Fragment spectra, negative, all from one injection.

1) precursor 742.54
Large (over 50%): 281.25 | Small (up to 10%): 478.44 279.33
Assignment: Ion formula probably C41H77NO8P-. Class: Glycerophospholipids. Estimated probability 0.68. RT = 75.5 min Collision energy 35.

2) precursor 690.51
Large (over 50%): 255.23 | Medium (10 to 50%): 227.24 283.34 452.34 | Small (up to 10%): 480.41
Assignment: Ion formula probably C37H73NO8P-. A better scan would help confirm this. Estimated probability 0.77. RT = 75.9 min Collision energy 35.

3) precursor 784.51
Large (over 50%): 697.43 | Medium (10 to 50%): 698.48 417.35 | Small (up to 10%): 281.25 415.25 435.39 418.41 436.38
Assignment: Tentatively the lipid PE 36:4 (C41H74NO8P, [M+HCOO]-). Estimated probability 0.59. RT = 75.9 min Collision energy 35.

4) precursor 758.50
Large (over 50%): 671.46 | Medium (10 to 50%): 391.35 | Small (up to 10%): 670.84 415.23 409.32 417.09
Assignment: Ion formula probably C40H73NO10P-. RT = 75.9 min Collision energy 35.

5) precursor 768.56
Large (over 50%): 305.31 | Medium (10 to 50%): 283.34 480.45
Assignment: Ion formula probably C43H79NO8P-. A better scan would help confirm this. Estimated probability 0.73. RT = 76.2 min Collision energy 35.

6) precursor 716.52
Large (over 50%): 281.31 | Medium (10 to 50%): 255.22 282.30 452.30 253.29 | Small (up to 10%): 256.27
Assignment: Tentatively the lipid PE 34:1 (C39H76NO8P, [M-H]-). Estimated probability 0.55. RT = 76.2 min Collision energy 35.

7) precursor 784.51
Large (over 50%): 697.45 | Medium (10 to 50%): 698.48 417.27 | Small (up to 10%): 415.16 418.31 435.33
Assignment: Ion formula probably C42H75NO10P-. A better scan would help confirm this. RT = 76.9 min Collision energy 35.

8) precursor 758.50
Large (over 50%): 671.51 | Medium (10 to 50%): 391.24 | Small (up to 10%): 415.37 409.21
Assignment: Ion formula probably C40H73NO10P-. RT = 76.9 min Collision energy 35.

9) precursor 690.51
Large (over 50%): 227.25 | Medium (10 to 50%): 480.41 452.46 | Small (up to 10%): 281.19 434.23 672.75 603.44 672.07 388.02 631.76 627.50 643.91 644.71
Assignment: Ion formula probably C37H73NO8P-. RT = 77.3 min Collision energy 35.

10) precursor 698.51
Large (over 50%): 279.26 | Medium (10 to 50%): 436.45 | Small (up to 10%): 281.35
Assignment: C39H73NO7P-; most likely C39H74NO7P as [M-H]-. No structure assigned. Class: Glycerophospholipids. A better scan would help confirm this. Estimated probability 0.82. RT = 77.6 min Collision energy 35.

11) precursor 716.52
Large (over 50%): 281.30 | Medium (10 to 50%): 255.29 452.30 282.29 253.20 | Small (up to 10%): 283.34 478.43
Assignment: Ion formula probably C39H75NO8P-. A better scan would help confirm this. RT = 77.6 min Collision energy 35.

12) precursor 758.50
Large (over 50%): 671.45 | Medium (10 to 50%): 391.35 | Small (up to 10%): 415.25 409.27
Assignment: Ion formula probably C40H73NO10P-. RT = 77.8 min Collision energy 35.

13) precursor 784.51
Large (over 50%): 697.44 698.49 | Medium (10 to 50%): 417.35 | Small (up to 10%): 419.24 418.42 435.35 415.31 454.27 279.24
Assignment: Ion formula probably C42H75NO10P-. Estimated probability 0.66. RT = 78.4 min Collision energy 35.

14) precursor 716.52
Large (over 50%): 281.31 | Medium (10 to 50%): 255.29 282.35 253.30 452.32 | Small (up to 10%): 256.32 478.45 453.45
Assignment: Ion formula probably C39H75NO8P-. A better scan would help confirm this. RT = 78.5 min Collision energy 35.

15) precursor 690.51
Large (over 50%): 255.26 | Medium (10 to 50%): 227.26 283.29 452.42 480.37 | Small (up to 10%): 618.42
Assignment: Ion formula probably C37H73NO8P-. RT = 78.6 min Collision energy 35.

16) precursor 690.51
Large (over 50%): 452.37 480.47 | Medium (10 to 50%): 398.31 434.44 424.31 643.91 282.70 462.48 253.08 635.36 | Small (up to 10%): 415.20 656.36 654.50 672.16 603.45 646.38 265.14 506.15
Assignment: Ion formula probably C37H73NO8P-. Class: Glycerophospholipids. A better scan would help confirm this. Estimated probability 0.90. RT = 80.0 min Collision energy 35.

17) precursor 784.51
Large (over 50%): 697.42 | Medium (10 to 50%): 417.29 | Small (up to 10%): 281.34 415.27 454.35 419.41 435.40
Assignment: Ion formula probably C42H75NO10P-. RT = 80.3 min Collision energy 35.

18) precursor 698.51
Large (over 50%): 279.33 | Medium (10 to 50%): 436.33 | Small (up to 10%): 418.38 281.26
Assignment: Ion formula probably C39H73NO7P-. A better scan would help confirm this. RT = 80.4 min Collision energy 35.

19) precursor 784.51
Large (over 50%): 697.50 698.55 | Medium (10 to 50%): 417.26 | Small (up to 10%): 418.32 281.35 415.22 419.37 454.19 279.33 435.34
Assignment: Ion formula probably C40H76NNaO10P-. This ion alone may not settle the call. RT = 81.4 min Collision energy 35.

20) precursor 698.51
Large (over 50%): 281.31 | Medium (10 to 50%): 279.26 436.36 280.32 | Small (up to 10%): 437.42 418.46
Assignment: C39H73NO7P-; most likely C39H74NO7P as [M-H]-. No structure assigned. Class: Glycerophospholipids. A better scan would help confirm this. Estimated probability 0.82. RT = 81.4 min Collision energy 35.

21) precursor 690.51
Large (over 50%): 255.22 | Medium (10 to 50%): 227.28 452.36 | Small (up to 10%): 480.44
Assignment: Ion formula probably C37H73NO8P-. Estimated probability 0.53. RT = 81.5 min Collision energy 35.

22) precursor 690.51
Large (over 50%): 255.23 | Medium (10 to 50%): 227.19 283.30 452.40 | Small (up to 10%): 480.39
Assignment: Tentatively the lipid PE 32:0 (C37H74NO8P, [M-H]-). Estimated probability 0.56. RT = 82.0 min Collision energy 35.

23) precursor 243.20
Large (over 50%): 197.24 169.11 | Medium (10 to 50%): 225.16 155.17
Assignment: Ion formula probably C14H27O3-. RT = 82.1 min Collision energy 35.

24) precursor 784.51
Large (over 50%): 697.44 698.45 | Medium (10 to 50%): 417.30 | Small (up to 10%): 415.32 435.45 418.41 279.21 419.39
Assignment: Tentatively the lipid PS 36:3 (C42H76NO10P, [M-H]-). A better scan would help confirm this. Estimated probability 0.67. RT = 82.3 min Collision energy 35.

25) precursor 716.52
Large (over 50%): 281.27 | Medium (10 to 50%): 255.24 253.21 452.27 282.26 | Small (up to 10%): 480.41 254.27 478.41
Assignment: Ion formula probably C39H75NO8P-. RT = 82.5 min Collision energy 35.

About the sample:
Listed for the study as a whole: food metagenome, blank sample
Acquired on: LTQ-FT (Thermo Fisher Scientific)
Sample: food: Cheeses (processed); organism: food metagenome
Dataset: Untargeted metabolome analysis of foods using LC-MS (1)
